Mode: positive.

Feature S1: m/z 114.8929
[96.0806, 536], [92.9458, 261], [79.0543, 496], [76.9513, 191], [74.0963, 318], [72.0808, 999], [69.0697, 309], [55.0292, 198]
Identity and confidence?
No annotation. RT 2 s.

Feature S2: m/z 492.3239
[475.2960, 375] (C28H44O4P+ (NH3 lost)), [436.2320, 45], [419.2334, 641] (C24H36O4P+ (C4H11N lost)), [404.1977, 46], [380.1697, 27], [363.1709, 999] (C20H28O4P+ (C8H19N lost)), [348.1349, 30], [307.1085, 633] (C16H20O4P+ (C12H27N lost)), [292.0722, 30], [251.0461, 746] (C12H12O4P+)
Identity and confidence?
Tentatively bis(2,4-ditert-butylphenyl) hydrogen phosphate, CC(C)(C)c1ccc(OP(=O)(O)Oc2ccc(C(C)(C)C)cc2C(C)(C)C)c(C(C)(C)C)c1 (C28H43O4P, [M+NH4]+). Likely class: Organic phosphoric acids and derivatives. RT 27 s.
Candidates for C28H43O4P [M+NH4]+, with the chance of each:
- bis(2,4-ditert-butylphenyl) hydrogen phosphate, CC(C)(C)c1ccc(OP(=O)(O)Oc2ccc(C(C)(C)C)cc2C(C)(C)C)c(C(C)(C)C)c1, p=0.63
- bis(2,6-ditert-butylphenyl) hydrogen phosphate, CC(C)(C)c1cccc(C(C)(C)C)c1OP(=O)(O)Oc1c(C(C)(C)C)cccc1C(C)(C)C, p=0.04
- bis(3,5-ditert-butylphenyl) hydrogen phosphate, CC(C)(C)c1cc(OP(=O)(O)Oc2cc(C(C)(C)C)cc(C(C)(C)C)c2)cc(C(C)(C)C)c1, p=0.03
- other, p=0.30

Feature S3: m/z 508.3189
[492.2939, 26], [491.2907, 999] (C28H44O5P+ (NH3 lost)), [435.2282, 651], [408.1566, 25], [379.1662, 482] (C20H28O5P+ (C8H19N lost)), [354.7406, 23], [343.3473, 24], [323.1035, 390] (C16H20O5P+ (C12H27N lost)), [312.0266, 27], [271.1090, 52] (C13H20O4P+),
[267.0410, 303] (C12H12O5P+), [243.1369, 23], [241.1911, 24], [237.0786, 53], [205.1580, 47] (C14H21O+), [149.0958, 278] (C10H13O+), [146.9836, 24], [127.0779, 24], [121.1012, 28], [121.0645, 56] (C8H9O+),
[94.0129, 27], [86.8975, 21], [69.9575, 22], [59.9685, 28]
Which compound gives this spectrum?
C28H47NO5P+; most likely C28H43O5P as [M+NH4]+. No structure assigned. RT 27 s.

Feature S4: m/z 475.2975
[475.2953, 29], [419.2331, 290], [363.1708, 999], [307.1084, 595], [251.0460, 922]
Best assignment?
The ion is C28H44O4P+. RT 28 s.

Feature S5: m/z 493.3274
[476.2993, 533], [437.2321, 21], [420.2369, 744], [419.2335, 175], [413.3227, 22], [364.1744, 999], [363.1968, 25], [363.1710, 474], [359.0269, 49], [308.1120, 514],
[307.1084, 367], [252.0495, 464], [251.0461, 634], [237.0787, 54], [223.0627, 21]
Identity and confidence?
The ion is C28H47NO4P+. The selected precursor is its M+1 isotope peak. RT 28 s.

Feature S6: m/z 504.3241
[487.3286, 20], [487.2959, 586] (C29H44O4P+ (NH3 lost)), [431.2674, 24], [431.2334, 514] (C25H36O4P+ (C4H11N lost)), [407.3355, 114], [375.2050, 27], [375.1708, 999], [319.1085, 445] (C17H20O4P+ (C12H27N lost)), [263.0460, 338] (C13H12O4P+), [133.0856, 27],
[89.0596, 38]
What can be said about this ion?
Best ion formula, uncertain: C29H47NO4P+. RT 28 s.

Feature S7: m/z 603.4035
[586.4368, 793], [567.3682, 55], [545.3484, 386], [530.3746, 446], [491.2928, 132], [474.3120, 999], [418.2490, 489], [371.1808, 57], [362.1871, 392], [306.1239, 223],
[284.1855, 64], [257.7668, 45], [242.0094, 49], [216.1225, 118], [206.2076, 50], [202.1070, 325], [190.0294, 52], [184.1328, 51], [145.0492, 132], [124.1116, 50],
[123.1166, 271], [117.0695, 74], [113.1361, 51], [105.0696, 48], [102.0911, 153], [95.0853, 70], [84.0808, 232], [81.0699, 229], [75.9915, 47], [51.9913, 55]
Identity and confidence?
By mass alone: 123.1166 C9H15+, 117.0695 C9H9+, 102.0911 C5H12NO+, 95.0853 C7H11+, 84.0808 C5H10N+, 81.0699 C6H9+. RT 29 s.

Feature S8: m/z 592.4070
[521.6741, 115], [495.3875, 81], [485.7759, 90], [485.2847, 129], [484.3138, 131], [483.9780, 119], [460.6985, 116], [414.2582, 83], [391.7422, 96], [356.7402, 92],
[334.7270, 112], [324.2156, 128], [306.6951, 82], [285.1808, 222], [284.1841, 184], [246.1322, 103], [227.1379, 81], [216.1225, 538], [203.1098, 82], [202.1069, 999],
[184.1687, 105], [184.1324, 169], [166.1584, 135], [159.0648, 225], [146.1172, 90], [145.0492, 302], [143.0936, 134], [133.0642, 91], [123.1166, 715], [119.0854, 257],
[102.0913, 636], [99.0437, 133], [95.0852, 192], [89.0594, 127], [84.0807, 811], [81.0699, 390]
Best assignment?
By mass alone: 146.1172 C7H16NO2+, 123.1166 C9H15+, 119.0854 C9H11+, 102.0913 C5H12NO+, 99.0437 C5H7O2+, 95.0852 C7H11+, 89.0594 C4H9O2+, 84.0807 C5H10N+, 81.0699 C6H9+. RT 29 s.

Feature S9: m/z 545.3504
[527.2991, 189], [504.4304, 138], [485.2842, 118], [471.2371, 136], [415.1738, 295], [341.7354, 116], [334.7269, 124], [323.1847, 588], [284.1848, 200], [267.1216, 767],
[259.1689, 169], [233.1528, 443], [210.1850, 544] (C13H24NO+), [202.1069, 918], [184.1327, 207], [163.1115, 624] (C11H15O+), [149.0593, 215], [145.0490, 280], [133.1009, 253] (C10H13+), [133.0643, 124] (C9H9O+),
[123.1166, 679] (C9H15+), [121.1011, 145] (C9H13+), [119.0854, 999] (C9H11+), [116.1069, 399] (C6H14NO+), [109.1012, 161] (C8H13+), [107.0853, 158] (C8H11+), [107.0491, 403] (C7H7O+), [107.0256, 119], [105.0697, 138] (C8H9+), [102.0913, 528] (C5H12NO+),
[97.1009, 175] (C7H13+), [95.0855, 301] (C7H11+), [91.0540, 111] (C7H7+), [84.0808, 676] (C5H10N+), [83.0490, 145] (C5H7O+), [81.0698, 570] (C6H9+)
Which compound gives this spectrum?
Best ion formula, uncertain: C31H50N2O4P+. Another ion of the same compound would help confirm this. RT 29 s.

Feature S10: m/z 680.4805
[663.4545, 562] (C42H64O4P+ (NH3 lost)), [607.3919, 517] (C38H56O4P+ (C4H11N lost)), [551.3291, 398] (C34H48O4P+ (C8H19N lost)), [495.2663, 999] (C30H40O4P+ (C12H27N lost)), [439.2036, 581] (C26H32O4P+), [383.1408, 484] (C22H24O4P+), [327.0781, 350] (C18H16O4P+), [251.0468, 25], [55.0288, 25]
Best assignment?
Likely Tris(2,4-di-tert-butylphenyl)phosphate, CC(C)(C)c1ccc(OP(=O)(Oc2ccc(C(C)(C)C)cc2C(C)(C)C)Oc2ccc(C(C)(C)C)cc2C(C)(C)C)c(C(C)(C)C)c1 (C42H63O4P, [M+NH4]+). Likely class: Organic phosphoric acids and derivatives. RT 29 s.
Candidates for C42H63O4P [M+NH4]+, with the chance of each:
- Tris(2,4-di-tert-butylphenyl)phosphate, CC(C)(C)c1ccc(OP(=O)(Oc2ccc(C(C)(C)C)cc2C(C)(C)C)Oc2ccc(C(C)(C)C)cc2C(C)(C)C)c(C(C)(C)C)c1, p=0.84
- other, p=0.16

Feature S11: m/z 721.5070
[721.5051, 999] (C44H70N2O4P+ (precursor)), [663.4536, 124] (C42H64O4P+ (C2H6N2 lost)), [607.3891, 56], [551.3270, 29] (C34H48O4P+ (C10H22N2 lost)), [502.9992, 27], [495.2640, 89], [439.2014, 78], [383.1396, 79], [346.1490, 27], [327.0770, 51],
[325.7221, 31], [317.3196, 26] (C23H41+), [309.0015, 26], [285.1803, 45], [238.2582, 27], [216.1224, 122], [214.1785, 27], [202.1070, 267], [177.9668, 23], [159.0645, 42],
[145.0492, 136], [123.1166, 225] (C9H15+), [119.0853, 54] (C9H11+), [115.0385, 34], [104.8859, 22], [102.0913, 152] (C5H12NO+), [101.0228, 26], [99.0438, 53], [96.0890, 22], [95.0854, 82] (C7H11+),
[84.0807, 228] (C5H10N+), [81.0698, 164] (C6H9+), [59.0602, 90] (C2H7N2+)
Identity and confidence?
The ion is C44H70N2O4P+. Another ion of the same compound would help confirm this. RT 29 s.

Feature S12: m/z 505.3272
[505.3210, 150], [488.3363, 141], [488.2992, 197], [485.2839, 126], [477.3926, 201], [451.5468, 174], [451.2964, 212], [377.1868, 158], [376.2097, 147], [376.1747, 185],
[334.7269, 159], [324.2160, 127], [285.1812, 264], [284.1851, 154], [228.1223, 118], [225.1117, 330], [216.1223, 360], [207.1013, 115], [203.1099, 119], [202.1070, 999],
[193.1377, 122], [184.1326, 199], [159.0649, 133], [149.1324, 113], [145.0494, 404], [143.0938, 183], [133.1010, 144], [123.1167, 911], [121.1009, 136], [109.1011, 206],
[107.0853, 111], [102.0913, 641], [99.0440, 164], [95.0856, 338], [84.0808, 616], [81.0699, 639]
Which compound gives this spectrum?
Best ion formula, uncertain: C29H47NO4P+. The selected precursor is its M+1 isotope peak. RT 30 s.

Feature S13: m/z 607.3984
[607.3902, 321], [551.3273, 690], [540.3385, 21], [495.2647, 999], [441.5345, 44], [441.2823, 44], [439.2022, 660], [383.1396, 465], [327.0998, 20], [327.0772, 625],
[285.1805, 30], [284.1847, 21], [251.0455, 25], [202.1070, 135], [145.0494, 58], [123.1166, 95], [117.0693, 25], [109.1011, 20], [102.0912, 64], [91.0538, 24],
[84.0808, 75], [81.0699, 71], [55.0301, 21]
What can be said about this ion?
By mass alone: 123.1166 C9H15+, 102.0912 C5H12NO+, 84.0808 C5H10N+, 81.0699 C6H9+. RT 30 s.

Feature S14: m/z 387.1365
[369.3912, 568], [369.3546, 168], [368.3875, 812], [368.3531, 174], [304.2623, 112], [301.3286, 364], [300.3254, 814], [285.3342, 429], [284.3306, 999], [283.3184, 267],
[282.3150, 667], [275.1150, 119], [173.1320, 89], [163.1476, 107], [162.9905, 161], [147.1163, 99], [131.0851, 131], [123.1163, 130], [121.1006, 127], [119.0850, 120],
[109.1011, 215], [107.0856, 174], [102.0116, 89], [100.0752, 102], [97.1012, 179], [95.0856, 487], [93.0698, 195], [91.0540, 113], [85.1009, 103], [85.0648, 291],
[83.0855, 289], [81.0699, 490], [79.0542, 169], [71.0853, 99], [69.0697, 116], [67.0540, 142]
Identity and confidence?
By mass alone: 173.1320 C13H17+, 131.0851 C10H11+, 109.1011 C8H13+, 107.0856 C8H11+, 97.1012 C7H13+, 95.0856 C7H11+, 93.0698 C7H9+, 91.0540 C7H7+, 85.1009 C6H13+, 85.0648 C5H9O+, 83.0855 C6H11+, 81.0699 C6H9+, 79.0542 C6H7+, 71.0853 C5H11+, 69.0697 C5H9+, 67.0540 C5H7+. RT 30 s.

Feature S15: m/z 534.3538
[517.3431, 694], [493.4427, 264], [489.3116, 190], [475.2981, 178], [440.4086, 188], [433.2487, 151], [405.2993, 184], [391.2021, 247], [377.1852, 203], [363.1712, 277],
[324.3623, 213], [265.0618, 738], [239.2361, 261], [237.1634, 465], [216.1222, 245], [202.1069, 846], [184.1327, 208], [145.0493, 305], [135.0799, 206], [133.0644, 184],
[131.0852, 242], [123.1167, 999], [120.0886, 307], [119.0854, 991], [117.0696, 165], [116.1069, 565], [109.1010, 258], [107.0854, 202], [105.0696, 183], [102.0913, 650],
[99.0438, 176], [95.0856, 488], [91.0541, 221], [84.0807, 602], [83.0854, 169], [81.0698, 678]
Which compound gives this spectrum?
By mass alone: 133.0644 C9H9O+, 131.0852 C10H11+, 123.1167 C9H15+, 119.0854 C9H11+, 117.0696 C9H9+, 116.1069 C6H14NO+, 109.1010 C8H13+, 107.0854 C8H11+, 105.0696 C8H9+, 102.0913 C5H12NO+, 99.0438 C5H7O2+, 95.0856 C7H11+, 91.0541 C7H7+, 84.0807 C5H10N+, 83.0854 C6H11+, 81.0698 C6H9+. Tentative formulas, best first: C29H48N3O6+ (score 0.33, explains 75%). RT 30 s.

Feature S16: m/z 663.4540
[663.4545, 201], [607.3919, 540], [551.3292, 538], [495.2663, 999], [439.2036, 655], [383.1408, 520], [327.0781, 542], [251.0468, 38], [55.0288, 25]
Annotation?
Losses from the precursor: C4H8 to 607.3919. Tentative formulas, best first: C42H64O4P+ (score 0.67, explains 89%). The first would be C42H63O4P as [M+H]+. Under C42H64O4P+: main product ions: 607.3919 C38H56O4P+, 551.3292 C34H48O4P+, 495.2663 C30H40O4P+, 439.2036 C26H32O4P+, 383.1408 C22H24O4P+, 327.0781 C18H16O4P+. RT 30 s.

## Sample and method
MS platform: Thermo Fusion
Run type: standard
Method: positive ion mode
Material: metabolite standards
Title: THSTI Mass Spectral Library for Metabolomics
